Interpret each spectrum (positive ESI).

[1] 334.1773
>40% | 86.096 [C5H12N+], 116.071 [C5H10NO2+], 120.081 [C8H10N+], 136.062 [C7H8N2O+•], 263.139 [C14H19N2O3+]
10-40% | 84.044 [C4H6NO+], 121.083, 129.103 [C6H13N2O+], 141.101 [C7H13N2O+], 169.099, 187.145, 191.119, 215.141, 219.135 [C9H19N2O4+], 233.165 [C14H21N2O+], 264.144, 334.179 [C17H24N3O4+ precursor]
<10% | 84.081 [C5H10N+], 110.070 [C5H8N3+], 130.050 [C5H8NO3+], 156.077, 166.088, 176.080 [C9H10N3O+], 189.124 [C8H17N2O3+], 217.135, 220.132 [C13H18NO2+], 221.102, 249.095
Ion C17H24N3O4+, likely [M+H]+ of C17H23N3O4; structure open. This scan alone may not settle the call. (p = 0.86). tR 133 s.
Chance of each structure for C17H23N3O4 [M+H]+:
Phe-Ala-Pro, CC(NC(=O)C(N)Cc1ccccc1)C(=O)N1CCCC1C(=O)O (0.17)
Ala-Phe-Pro, CC(N)C(=O)NC(Cc1ccccc1)C(=O)N1CCCC1C(=O)O (0.14)
other (0.69)

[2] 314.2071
>40% | 201.123 [C9H17N2O3+]
10-40% | 84.080 [C5H10N+], 86.096 [C5H12N+], 110.070 [C5H8N3+], 112.111 [C7H14N+], 155.117 [C8H15N2O+], 169.133 [C9H17N2O+], 197.128 [C10H17N2O2+], 202.128, 314.208 [C15H28N3O4+ precursor]
<10% | 84.044 [C4H6NO+], 98.095, 104.052, 106.049, 112.087, 116.071 [C5H10NO2+], 120.080 [C8H10N+], 129.101 [C6H13N2O+], 130.056, 136.075 [C8H10NO+], 139.122 [C8H15N2+], 141.139 [C8H17N2+], 167.119, 170.135, 183.112 [C9H15N2O2+], 195.112, 198.125, 244.163
Composition C15H28N3O4+; not identified further. This scan alone may not settle the call. (p = 0.97). tR 136 s.

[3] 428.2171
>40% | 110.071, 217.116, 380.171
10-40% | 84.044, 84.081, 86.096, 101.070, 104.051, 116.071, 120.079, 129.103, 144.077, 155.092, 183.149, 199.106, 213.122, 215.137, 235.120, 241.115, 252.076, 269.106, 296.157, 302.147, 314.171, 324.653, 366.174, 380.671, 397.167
Fragments with one fitting formula: 129.103 C6H13N2O+, 116.071 C5H10NO2+, 101.070 C4H9N2O+, 86.096 C5H12N+, 84.081 C5H10N+, 84.044 C4H6NO+. Often a marker: 86.096 (leucine or isoleucine immonium), 84.081 (lysine or pipecolate immonium), 84.044 (glutamate or glutamine fragment); isomers are possible. tR 136 s.

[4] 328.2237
>40% | 86.096 [C5H12N+], 112.050 [C4H6N3O+], 139.123 [C8H15N2+], 195.113 [C10H15N2O2+], 229.155 [C11H21N2O3+]
10-40% | 84.082 [C5H10N+], 85.065 [C5H9O+], 110.071 [C5H8N3+], 116.071 [C5H10NO2+], 120.080 [C8H10N+], 167.119 [C9H15N2O+], 169.135, 185.162, 197.129 [C10H17N2O2+], 213.161, 217.108 [C13H15NO2+•], 328.224 [C16H30N3O4+ precursor]
<10% | 83.060 [C4H7N2+], 84.045, 122.097 [C8H12N+], 129.103, 130.067, 136.075 [C8H10NO+], 169.088, 183.150 [C10H19N2O+], 196.114, 230.157, 312.193 [C15H26N3O4+]
Ion C16H30N3O4+, likely [M+H]+ of C16H29N3O4; structure open. This scan alone may not settle the call. (p = 0.78). tR 137 s.
Chance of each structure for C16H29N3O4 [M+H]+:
Ile-Pro-Val, CCC(C)C(N)C(=O)N1CCCC1C(=O)NC(C(=O)O)C(C)C (0.13)
Leu-Pro-Val, CC(C)CC(N)C(=O)N1CCCC1C(=O)NC(C(=O)O)C(C)C (0.09)
other (0.78)

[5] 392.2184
>40% | 86.096 [C5H12N+], 116.070 [C5H10NO2+], 136.075 [C8H10NO+], 249.160 [C14H21N2O2+]
10-40% | 110.071 [C5H8N3+], 120.079, 185.165 [C10H21N2O+], 213.123 [C10H17N2O3+], 217.121 [C14H17O2+], 245.113 [C10H17N2O5+], 250.166, 277.155 [C15H21N2O3+], 279.136 [C19H19O2+]
<10% | 84.044 [C4H6NO+], 84.079 [C5H10N+], 101.071 [C4H9N2O+], 117.073, 137.078, 155.092, 166.086 [C9H12NO2+], 181.096 [C9H13N2O2+], 209.091 [C10H13N2O3+], 213.158 [C11H21N2O2+], 244.166 [C11H22N3O3+], 249.127 [C18H17O+], 266.122, 314.172 [C14H24N3O5+], 380.172
Ion C20H30N3O5+, likely [M+H]+ of C20H29N3O5; structure open. (p = 0.91). tR 138 s.
Chance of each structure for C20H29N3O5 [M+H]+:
Leu-Tyr-Pro, CC(C)CC(N)C(=O)NC(Cc1ccc(O)cc1)C(=O)N1CCCC1C(=O)O (0.20)
Ile-Tyr-Pro, CCC(C)C(N)C(=O)NC(Cc1ccc(O)cc1)C(=O)N1CCCC1C(=O)O (0.11)
other (0.69)

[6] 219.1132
>40% | 120.080 [C8H10N+], 219.112 [C12H15N2O2+ precursor]
10-40% | 146.094, 191.117 [C11H15N2O+]
<10% | 79.065, 84.082, 91.055, 103.054, 105.072, 112.086, 113.032, 113.069, 121.083, 128.058, 130.064, 133.085, 142.056, 142.068, 148.076, 160.071, 171.084, 172.112, 174.094, 188.071, 192.119, 195.100, 202.116, 217.140
Ion C12H15N2O2+, likely [M+H]+ of C12H14N2O2; structure open. Class: Carboxylic acids and derivatives. This scan alone may not settle the call. (p = 0.92). tR 138 s.
Chance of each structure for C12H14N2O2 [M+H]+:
Cyclo(L-Phe-Ala), CC1NC(=O)C(Cc2ccccc2)NC1=O (0.47)
other (0.53)

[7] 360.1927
>40% | 213.124 [C10H17N2O3+], 217.134 [C13H17N2O+], 245.129 [C14H17N2O2+]
10-40% | 116.070 [C5H10NO2+], 120.081 [C8H10N+], 218.137, 263.139 [C14H19N2O3+], 360.192 [C19H26N3O4+ precursor]
<10% | 121.084, 214.127, 219.146, 246.132, 264.143
[M+H]+ of C19H25N3O4; probably Phe-Pro-Pro, NC(Cc1ccccc1)C(=O)N1CCCC1C(=O)N1CCCC1C(=O)O or a near isomer. (p = 0.73). tR 140 s.
Chance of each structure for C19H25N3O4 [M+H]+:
Phe-Pro-Pro, NC(Cc1ccccc1)C(=O)N1CCCC1C(=O)N1CCCC1C(=O)O (0.73)
other (0.27)

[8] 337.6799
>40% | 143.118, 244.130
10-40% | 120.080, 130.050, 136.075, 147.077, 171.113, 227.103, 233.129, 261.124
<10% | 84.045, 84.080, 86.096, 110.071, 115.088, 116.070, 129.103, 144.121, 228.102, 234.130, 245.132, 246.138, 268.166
Fragments with one fitting formula: 120.080 C8H10N+, 86.096 C5H12N+, 84.045 C4H6NO+. tR 140 s.

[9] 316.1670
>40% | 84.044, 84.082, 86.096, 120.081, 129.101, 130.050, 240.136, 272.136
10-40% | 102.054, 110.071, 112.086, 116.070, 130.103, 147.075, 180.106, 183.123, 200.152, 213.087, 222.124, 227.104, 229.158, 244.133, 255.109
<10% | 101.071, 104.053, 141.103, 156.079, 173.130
Fragments with one fitting formula: 147.075 C5H11N2O3+, 130.050 C5H8NO3+, 120.081 C8H10N+, 116.070 C5H10NO2+, 102.054 C4H8NO2+, 101.071 C4H9N2O+, 86.096 C5H12N+, 84.044 C4H6NO+. Often a marker: 120.081 (phenylalanine immonium), 86.096 (leucine or isoleucine immonium), 84.044 (glutamate or glutamine fragment); isomers are possible. tR 141 s.

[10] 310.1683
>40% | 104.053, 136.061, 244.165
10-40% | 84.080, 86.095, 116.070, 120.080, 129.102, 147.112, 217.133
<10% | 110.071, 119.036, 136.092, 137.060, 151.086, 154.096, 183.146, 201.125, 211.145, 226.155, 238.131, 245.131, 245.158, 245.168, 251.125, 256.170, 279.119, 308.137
Fragments with one fitting formula: 120.080 C8H10N+, 116.070 C5H10NO2+, 86.095 C5H12N+, 84.080 C5H10N+. Often a marker: 120.080 (phenylalanine immonium), 86.095 (leucine or isoleucine immonium), 84.080 (lysine or pipecolate immonium); isomers are possible. tR 143 s.

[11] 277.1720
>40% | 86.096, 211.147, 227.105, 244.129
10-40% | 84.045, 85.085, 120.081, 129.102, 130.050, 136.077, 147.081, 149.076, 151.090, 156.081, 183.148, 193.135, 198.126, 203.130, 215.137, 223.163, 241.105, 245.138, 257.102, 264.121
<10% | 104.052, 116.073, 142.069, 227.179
Fragments with one fitting formula: 156.081 C11H10N+, 120.081 C8H10N+, 86.096 C5H12N+, 84.045 C4H6NO+. Often a marker: 120.081 (phenylalanine immonium), 86.096 (leucine or isoleucine immonium), 84.045 (glutamate or glutamine fragment); isomers are possible. tR 144 s.

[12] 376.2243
>40% | 86.096 [C5H12N+], 116.071 [C5H10NO2+], 120.081 [C8H10N+], 233.166 [C14H21N2O+]
10-40% | 261.160 [C15H21N2O2+], 315.171 [C18H23N2O3+]
<10% | 84.081 [C5H10N+], 87.100, 103.054, 117.074, 121.084, 132.103, 156.080, 168.080, 215.140 [C10H19N2O3+], 229.156 [C11H21N2O3+], 234.169, 243.135 [C11H19N2O4+], 252.137, 262.165, 263.139 [C14H19N2O3+], 285.158, 297.161, 312.161, 316.173, 339.172
Tentatively Leu-Phe-Pro, CC(C)CC(N)C(=O)NC(Cc1ccccc1)C(=O)N1CCCC1C(=O)O or a related isomer (C20H29N3O4, [M+H]+). (p = 0.52). tR 149 s.
Chance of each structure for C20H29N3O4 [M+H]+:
Leu-Phe-Pro, CC(C)CC(N)C(=O)NC(Cc1ccccc1)C(=O)N1CCCC1C(=O)O (0.25)
Ile-Phe-Pro, CCC(C)C(N)C(=O)NC(Cc1ccccc1)C(=O)N1CCCC1C(=O)O (0.09)
Phe-Leu-Pro, CC(C)CC(NC(=O)C(N)Cc1ccccc1)C(=O)N1CCCC1C(=O)O (0.04)
Phe-Ile-Pro, CCC(C)C(NC(=O)C(N)Cc1ccccc1)C(=O)N1CCCC1C(=O)O (0.04)
other (0.58)

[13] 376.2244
>40% | 116.071 [C5H10NO2+], 120.081 [C8H10N+], 233.166
10-40% | 86.096 [C5H12N+], 234.169, 261.160 [C15H21N2O2+]
<10% | 84.081 [C5H10N+], 103.054, 117.074, 121.084, 215.140, 229.156, 243.135, 252.139, 262.164, 263.140, 297.163, 312.159, 315.171 [C18H23N2O3+], 316.174, 339.171
Tentatively Leu-Phe-Pro, CC(C)CC(N)C(=O)NC(Cc1ccccc1)C(=O)N1CCCC1C(=O)O or a related isomer (C20H29N3O4, [M+H]+). (p = 0.52). tR 150 s.
Chance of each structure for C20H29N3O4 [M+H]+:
Leu-Phe-Pro, CC(C)CC(N)C(=O)NC(Cc1ccccc1)C(=O)N1CCCC1C(=O)O (0.25)
Ile-Phe-Pro, CCC(C)C(N)C(=O)NC(Cc1ccccc1)C(=O)N1CCCC1C(=O)O (0.09)
Phe-Leu-Pro, CC(C)CC(NC(=O)C(N)Cc1ccccc1)C(=O)N1CCCC1C(=O)O (0.04)
Phe-Ile-Pro, CCC(C)C(NC(=O)C(N)Cc1ccccc1)C(=O)N1CCCC1C(=O)O (0.04)
other (0.58)

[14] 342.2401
>40% | 86.096 [C5H12N+], 185.165 [C10H21N2O+], 213.160 [C11H21N2O2+], 229.155 [C11H21N2O3+]
10-40% | 142.122 [C8H16NO+], 183.150 [C10H19N2O+], 199.180 [C11H23N2O+], 211.146, 231.171 [C11H23N2O3+], 243.134 [C11H19N2O4+], 245.185 [C12H25N2O3+], 342.242 [C17H32N3O4+ precursor]
<10% | 87.099, 114.131, 116.070 [C5H10NO2+], 118.085 [C5H12NO2+], 132.101, 186.168, 197.131 [C15H17+], 199.144, 213.087 [C9H13N2O4+], 215.139 [C10H19N2O3+], 227.142 [C16H19O+], 227.179, 230.117, 230.158, 231.138 [C15H19O2+], 244.140
Tentatively diprotin A, CCC(C)C(N)C(=O)N1CCCC1C(=O)NC(C(=O)O)C(C)CC or a related isomer (C17H31N3O4, [M+H]+). (p = 0.60). tR 151 s.
Chance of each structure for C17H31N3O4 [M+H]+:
diprotin A, CCC(C)C(N)C(=O)N1CCCC1C(=O)NC(C(=O)O)C(C)CC (0.15)
other (0.85)

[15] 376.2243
>40% | 86.096 [C5H12N+], 116.071 [C5H10NO2+], 120.081 [C8H10N+], 233.166 [C14H21N2O+], 261.160 [C15H21N2O2+]
10-40% | 212.103 [C9H14N3O3+], 229.155 [C11H21N2O3+], 263.141 [C19H19O+]
<10% | 84.081, 87.098, 117.074, 121.082, 132.103, 136.075, 157.060, 167.080 [C8H11N2O2+], 168.083, 175.071 [C6H11N2O4+], 184.108, 203.067, 215.142, 234.169, 244.129, 262.163, 264.141, 309.146, 315.173, 316.151 [C18H22NO4+]
Tentatively Leu-Phe-Pro, CC(C)CC(N)C(=O)NC(Cc1ccccc1)C(=O)N1CCCC1C(=O)O or a related isomer (C20H29N3O4, [M+H]+). (p = 0.52). tR 152 s.
Chance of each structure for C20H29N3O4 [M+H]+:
Leu-Phe-Pro, CC(C)CC(N)C(=O)NC(Cc1ccccc1)C(=O)N1CCCC1C(=O)O (0.25)
Ile-Phe-Pro, CCC(C)C(N)C(=O)NC(Cc1ccccc1)C(=O)N1CCCC1C(=O)O (0.09)
Phe-Leu-Pro, CC(C)CC(NC(=O)C(N)Cc1ccccc1)C(=O)N1CCCC1C(=O)O (0.04)
Phe-Ile-Pro, CCC(C)C(NC(=O)C(N)Cc1ccccc1)C(=O)N1CCCC1C(=O)O (0.04)
other (0.58)

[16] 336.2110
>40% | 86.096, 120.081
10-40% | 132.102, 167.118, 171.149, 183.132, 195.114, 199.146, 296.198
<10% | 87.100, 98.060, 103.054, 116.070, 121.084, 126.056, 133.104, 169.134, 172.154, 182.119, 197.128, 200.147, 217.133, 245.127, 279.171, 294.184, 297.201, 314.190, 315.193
Fragments with one fitting formula: 120.081 C8H10N+, 98.060 C5H8NO+, 86.096 C5H12N+. Often a marker: 120.081 (phenylalanine immonium), 86.096 (leucine or isoleucine immonium); isomers are possible. Formula candidates: C19H31NO2P+ (43% of fragment height). tR 168 s.

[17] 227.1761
>40% | 86.096 [C5H12N+], 227.176 [C12H23N2O2+ precursor]
10-40% | 182.154 [C11H20NO+], 199.180 [C11H23N2O+]
<10% | 87.097, 111.078, 114.093, 141.108, 154.158 [C10H20N+], 155.162, 171.115
Tentatively Cyclo(L-leucyl-leucyl), CC(C)CC1NC(=O)C(CC(C)C)NC1=O or a related isomer (C12H22N2O2, [M+H]+). Class: Carboxylic acids and derivatives. (p = 0.51). tR 170 s.
Chance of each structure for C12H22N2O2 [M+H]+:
Cyclo(L-leucyl-leucyl), CC(C)CC1NC(=O)C(CC(C)C)NC1=O (0.51)
Cyclo-(Leu-Ile), CCC(C)C1N=C(O)C(CC(C)C)N=C1O (0.04)
other (0.45)

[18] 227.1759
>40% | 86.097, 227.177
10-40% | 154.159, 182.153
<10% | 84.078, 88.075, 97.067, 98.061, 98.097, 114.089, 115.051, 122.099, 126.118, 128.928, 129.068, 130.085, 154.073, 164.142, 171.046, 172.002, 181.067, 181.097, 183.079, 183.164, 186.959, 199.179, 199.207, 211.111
Losses from the precursor: CH3NO to 182.153. Formula candidates: C12H23N2O2+ (54% of fragment height). If C12H23N2O2+: fragments: 199.179 C11H23N2O+, 182.153 C11H20NO+, 164.142 C11H18N+, 154.159 C10H20N+, 98.097 C6H12N+, 88.075 C4H10NO+, 86.097 C5H12N+. tR 170 s.

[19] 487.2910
>40% | 188.143 [C13H18N+], 215.139 [C10H19N2O3+], 273.159 [C16H21N2O2+], 374.207 [C20H28N3O4+], 487.292 [C26H39N4O5+ precursor]
10-40% | 132.080 [C9H10N+], 216.142, 229.135, 245.165 [C15H21N2O+]
<10% | 86.095, 105.070 [C8H9+], 116.071, 117.058, 120.081 [C8H10N+], 129.069, 130.064 [C9H8N+], 133.083, 146.096 [C10H12N+], 169.134, 189.147, 246.166, 257.124, 272.159 [C12H22N3O4+], 274.164, 370.211, 375.211, 441.287 [C25H37N4O3+], 469.280
Ion C26H39N4O5+, likely [M+H]+ of C26H38N4O5; structure open. (p = 0.77). tR 175 s.

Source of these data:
Organism listed for the study: Homo sapiens
MS platform: maXis
This injection: extract: SPE, 100% methanol elution; method: C18 reverse phase, positive ESI, maXis Impact HD; medium: tryptic soy broth; strain: Bacteroides fragilis 3 1 12; setting: anaerobic; material: culture supernatant
Data set: HMP cultures full set
Accession: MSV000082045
